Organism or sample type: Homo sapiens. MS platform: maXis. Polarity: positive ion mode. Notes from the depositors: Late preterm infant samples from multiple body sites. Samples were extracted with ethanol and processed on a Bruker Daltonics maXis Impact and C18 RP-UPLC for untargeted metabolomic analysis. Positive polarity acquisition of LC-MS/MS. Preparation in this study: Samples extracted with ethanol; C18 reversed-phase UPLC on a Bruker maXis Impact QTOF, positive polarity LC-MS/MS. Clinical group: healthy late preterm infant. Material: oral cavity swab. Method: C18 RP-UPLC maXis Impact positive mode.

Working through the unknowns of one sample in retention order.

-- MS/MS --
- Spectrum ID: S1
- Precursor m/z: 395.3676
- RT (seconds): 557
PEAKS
145.1014	1000 C11H13+
159.1175	983 C12H15+
395.3668	678 precursor
147.1172	606 C11H15+
133.1013	482 C10H13+
81.0703	349 C6H9+
131.0850	339 C10H11+
109.1018	330 C8H13+
95.0861	313 C7H11+
105.0700	290 C8H9+
173.1326	279 C13H17+
157.1019	272 C12H13+
107.0852	218 C8H11+
199.1473	205 C15H19+ (C14H28 lost)
123.1175	204 C9H15+
119.0856	201 C9H11+
161.1328	199 C12H17+
213.1641	194 C16H21+ (C13H26 lost)
160.1208	175
117.0696	169 C9H9+
135.1163	160 C10H15+
143.0860	149 C11H11+
185.1329	138 C14H17+
146.1053	130
149.1325	123 C11H17+
121.1017	121 C9H13+
137.1320	113 C10H17+
93.0697	107 C7H9+
255.2104	105 C19H27+ (C10H20 lost)
201.1645	104 C15H21+ (C14H26 lost)
187.1486	103 C14H19+
91.0544	97 C7H7+
241.1940	78 C18H25+ (C11H22 lost)
163.1490	77 C12H19+
129.0699	75 C10H9+
227.1791	74 C17H23+ (C12H24 lost)
Call: Likely formula C29H50O2 ([M+H-2H2O]+, ion C29H47+). Likely class: Steroids and steroid derivatives.

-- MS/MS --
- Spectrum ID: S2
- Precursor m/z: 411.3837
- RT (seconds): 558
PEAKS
109.1013	1000 C8H13+
159.1159	136 C12H15+
110.1047	58
395.3663	57
95.0868	57 C7H11+
81.0703	56 C6H9+
163.1523	49
213.1664	48
67.0560	46 C5H7+
135.1176	44 C10H15+
161.1355	44
147.1163	42 C11H15+
69.0711	40 C5H9+
119.0879	39
123.1163	38
173.1304	35
133.1028	33
107.0854	28
91.0547	26
131.0867	26
396.3783	26
Call: Likely formula C26H50O3 ([M+H]+, ion C26H51O3+). This scan alone may not settle the call.

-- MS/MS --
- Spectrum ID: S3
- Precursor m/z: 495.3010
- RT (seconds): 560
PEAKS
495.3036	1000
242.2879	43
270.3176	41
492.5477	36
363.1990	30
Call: Ion formula C29H45NaO3P+; adduct and structure open. This ion alone may not settle the call.

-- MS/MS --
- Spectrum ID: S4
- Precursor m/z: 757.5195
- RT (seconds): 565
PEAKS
757.5204	1000 precursor
184.0735	113
447.2932	55
505.3356	48
389.2520	43
117.0914	39 C6H13O2+
621.4180	36
563.3768	34
186.1246	34 C11H17NNa+
679.4617	33
175.1345	31
737.5028	24
157.1053	22
233.1774	19
331.2112	17
680.4595	15
313.1990	14
215.1471	13
448.2963	12
445.2346	12
506.3382	12
564.3784	11
99.0830	10
390.2569	10
622.4246	9
115.0767	8 C6H11O2+
291.2182	8
561.3621	8
754.4943	7
445.2783	7
503.3195	6
738.5072	6
244.1674	6
371.2442	6
177.1179	6
185.0793	5
Call: Ion formula probably C42H75N2NaO6P+. This ion alone may not settle the call.

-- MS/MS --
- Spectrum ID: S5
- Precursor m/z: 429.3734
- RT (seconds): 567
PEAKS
429.3737	1000 precursor
411.3627	224 C29H47O+ (H2O lost)
175.1120	181 C12H15O+
159.1169	111 C12H15+
95.0859	90 C7H11+
412.3658	86
109.1012	83 C8H13+
393.3532	79 C29H45+ (2 H2O lost)
157.1015	66 C12H13+
163.1135	58 C11H15O+
147.1159	57 C11H15+
253.1956	57
135.1166	54 C10H15+
133.1022	52 C10H13+
81.0708	52 C6H9+
137.1323	52 C10H17+
161.0967	49 C11H13O+
145.1024	48 C11H13+
123.1171	46 C9H15+
107.0852	42 C8H11+
161.1331	39 C12H17+
149.1338	39 C11H17+
121.1017	37 C9H13+
213.1643	37 C16H21+
93.0697	36 C7H9+
211.1510	35 C16H19+
173.1314	34 C13H17+
163.1477	33 C12H19+
177.1634	31 C13H21+
394.3560	31
149.0978	30 C10H13O+
271.2033	30 C19H27O+ (C10H22O lost)
201.1270	30 C14H17O+
171.1166	30 C13H15+
175.1473	28 C13H19+
185.1316	28 C14H17+
Call: Tentatively CCC(CCC(C)C1CCC2C3C(=O)C=C4CC(O)CCC4(C)C3CCC12C)C(C)C or a related isomer (C29H48O2, [M+H]+). Likely class: Steroids and steroid derivatives.
Chance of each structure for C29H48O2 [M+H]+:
CCC(CCC(C)C1CCC2C3C(=O)C=C4CC(O)CCC4(C)C3CCC12C)C(C)C, p=24%
6alpha-hydroxystigmast-4-en-3-one, CCC(CCC(C)C1CCC2C3CC(O)C4=CC(=O)CCC4(C)C3CCC12C)C(C)C, p=10%
CCC(CCC(C)C1CCC2C3C(C=O)=C4CC(O)CCC4(C)C3CCC12C)C(C)C, p=5%
none of these, p=61%

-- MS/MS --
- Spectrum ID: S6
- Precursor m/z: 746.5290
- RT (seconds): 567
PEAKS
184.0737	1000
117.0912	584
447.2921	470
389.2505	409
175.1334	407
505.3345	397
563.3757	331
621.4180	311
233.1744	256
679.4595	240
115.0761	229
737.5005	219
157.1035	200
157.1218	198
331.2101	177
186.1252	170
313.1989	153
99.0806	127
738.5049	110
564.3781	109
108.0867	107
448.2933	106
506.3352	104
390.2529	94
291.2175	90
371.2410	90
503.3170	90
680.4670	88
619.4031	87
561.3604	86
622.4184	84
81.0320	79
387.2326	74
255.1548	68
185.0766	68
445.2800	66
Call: Formula candidates: C40H77NO9P+ (score 0.09, explains 92%). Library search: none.

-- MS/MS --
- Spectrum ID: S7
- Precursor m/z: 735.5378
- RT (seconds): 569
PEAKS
175.1337	1000 C9H19O3+
117.0910	968 C6H13O2+
184.0736	805 C5H15NO4P+
108.0866	768
115.0758	596 C6H11O2+
157.1233	564 C9H17O2+
87.0448	458 C4H7O2+
137.1077	416
99.0808	401 C6H11O+
233.1765	363
166.1281	187
367.2703	154 C17H40N2O4P+
291.2167	130
309.2268	126
733.4990	121
159.1385	119 C9H19O2+
101.0972	107 C6H13O+
425.3145	98
732.4563	96
118.0957	90
234.1799	88
251.1843	80
79.0642	61
273.2030	60
195.1488	55 C11H19N2O+
97.0653	53 C6H9O+
176.1351	53
158.1259	53
365.1360	53
185.0751	52
337.1046	52
215.1649	50 C12H23O3+
505.3328	49
731.4435	49
204.1579	47 C10H22NO3+
135.1012	43 C6H15O3+
Call: Ion formula probably C42H76N2O6P+. This scan alone may not settle the call.

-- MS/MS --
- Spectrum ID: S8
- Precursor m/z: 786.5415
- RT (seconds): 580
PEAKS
786.5417	1000 precursor
184.0739	116
447.2924	50
505.3350	46
621.4200	43
389.2509	43
117.0913	42 C6H13O2+
563.3767	42
679.4608	37
175.1334	35 C9H19O3+
737.5024	29
186.1249	23 C11H17NNa+
157.1037	22
564.3807	18
233.1751	17 C12H25O4+
115.0752	16 C6H11O2+
680.4636	16
313.1991	16
506.3388	14
331.2114	14
738.5046	13
157.1217	13 C9H17O2+
99.0808	13 C6H11O+
622.4216	13
448.2954	13
445.2791	11
371.2418	10
390.2542	10
215.1456	9 C15H19O+
561.3614	9
503.3157	9
87.0455	8 C4H7O2+
81.0308	8 C3H6NaO+
244.1678	7
185.0767	7
255.1561	6 C12H24NaO4+
Call: Ion formula probably C44H78NNaO7P+. This ion alone may not settle the call.

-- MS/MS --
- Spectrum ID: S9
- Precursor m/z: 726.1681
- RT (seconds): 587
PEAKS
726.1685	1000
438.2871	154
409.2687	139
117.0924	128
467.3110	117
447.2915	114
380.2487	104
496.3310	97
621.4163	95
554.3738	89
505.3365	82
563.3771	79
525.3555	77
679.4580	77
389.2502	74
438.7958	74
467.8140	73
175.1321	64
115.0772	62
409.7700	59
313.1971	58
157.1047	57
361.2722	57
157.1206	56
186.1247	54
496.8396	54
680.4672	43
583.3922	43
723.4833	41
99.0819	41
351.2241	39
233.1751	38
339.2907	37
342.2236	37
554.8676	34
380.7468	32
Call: Small ions: 115.0772 C6H11O2+. No formula scored well. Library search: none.

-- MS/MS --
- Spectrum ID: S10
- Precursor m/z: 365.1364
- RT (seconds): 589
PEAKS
365.1365	1000 precursor
243.0986	101 C13H16NaO3+ (C7H6O2 lost)
105.0349	27 C7H5O+
Call: Ion formula probably C20H22NaO5+.
Chance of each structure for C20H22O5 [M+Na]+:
Di(propylene glycol) dibenzoate, CC(COCC(C)OC(=O)c1ccccc1)OC(=O)c1ccccc1, p=29%
2-(2-benzoyloxypropoxy)propyl benzoate, CC(COC(=O)c1ccccc1)OCC(C)OC(=O)c1ccccc1, p=9%
3-(3-benzoyloxypropoxy)propyl benzoate, O=C(OCCCOCCCOC(=O)c1ccccc1)c1ccccc1, p=6%
[2-(benzoyloxymethyl)-2-(hydroxymethyl)butyl] benzoate, CCC(CO)(COC(=O)c1ccccc1)COC(=O)c1ccccc1, p=5%
none of these, p=51%

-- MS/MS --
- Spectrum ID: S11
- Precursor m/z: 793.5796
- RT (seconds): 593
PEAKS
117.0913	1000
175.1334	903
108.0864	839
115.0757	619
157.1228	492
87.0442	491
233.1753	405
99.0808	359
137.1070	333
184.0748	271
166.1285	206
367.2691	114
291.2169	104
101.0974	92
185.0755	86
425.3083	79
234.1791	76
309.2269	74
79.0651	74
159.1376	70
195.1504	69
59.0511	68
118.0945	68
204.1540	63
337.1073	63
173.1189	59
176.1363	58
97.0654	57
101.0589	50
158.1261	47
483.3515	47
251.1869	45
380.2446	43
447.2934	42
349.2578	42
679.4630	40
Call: Small ions: 87.0442 C4H7O2+, 59.0511 C3H7O+. No formula scored well. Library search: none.

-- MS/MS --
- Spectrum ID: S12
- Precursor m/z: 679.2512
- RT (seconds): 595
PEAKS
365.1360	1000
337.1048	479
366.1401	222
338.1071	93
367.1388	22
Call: Formula candidates: C40H39O10+ (score 0.11, explains 96%). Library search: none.

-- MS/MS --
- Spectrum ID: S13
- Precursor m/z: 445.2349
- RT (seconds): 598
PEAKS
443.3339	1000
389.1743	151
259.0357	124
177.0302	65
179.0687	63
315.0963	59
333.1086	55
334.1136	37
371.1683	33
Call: Ion formula probably C20H39NaO7P+. Much of the strong signal is not assigned to this ion.

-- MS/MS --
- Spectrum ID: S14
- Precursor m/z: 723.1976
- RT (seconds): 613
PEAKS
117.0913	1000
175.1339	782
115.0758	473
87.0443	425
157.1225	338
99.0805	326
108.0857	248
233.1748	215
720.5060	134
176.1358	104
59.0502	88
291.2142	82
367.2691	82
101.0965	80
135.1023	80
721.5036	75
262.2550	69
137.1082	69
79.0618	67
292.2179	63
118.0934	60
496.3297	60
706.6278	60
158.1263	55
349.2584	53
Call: Small ions: 137.1082 C8H13N2+, 87.0443 C4H7O2+, 59.0502 C3H7O+. No formula scored well. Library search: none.

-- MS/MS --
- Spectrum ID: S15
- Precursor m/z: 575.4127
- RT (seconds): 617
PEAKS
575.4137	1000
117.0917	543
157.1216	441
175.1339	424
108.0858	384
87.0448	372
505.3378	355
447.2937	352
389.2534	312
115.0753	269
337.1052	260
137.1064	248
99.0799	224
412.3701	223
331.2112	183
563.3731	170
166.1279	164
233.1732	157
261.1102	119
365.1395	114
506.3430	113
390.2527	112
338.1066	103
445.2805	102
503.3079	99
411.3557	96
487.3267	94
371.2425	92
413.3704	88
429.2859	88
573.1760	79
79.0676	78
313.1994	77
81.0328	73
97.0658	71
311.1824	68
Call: Small ions: 87.0448 C4H7O2+. Formula candidates: C31H59O9+ (score 0.11, explains 73%). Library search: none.

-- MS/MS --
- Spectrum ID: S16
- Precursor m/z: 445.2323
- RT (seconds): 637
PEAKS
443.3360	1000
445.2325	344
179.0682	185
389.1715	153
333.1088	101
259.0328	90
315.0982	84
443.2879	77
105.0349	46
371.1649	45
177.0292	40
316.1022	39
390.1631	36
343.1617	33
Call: Ion formula probably C20H39NaO7P+.
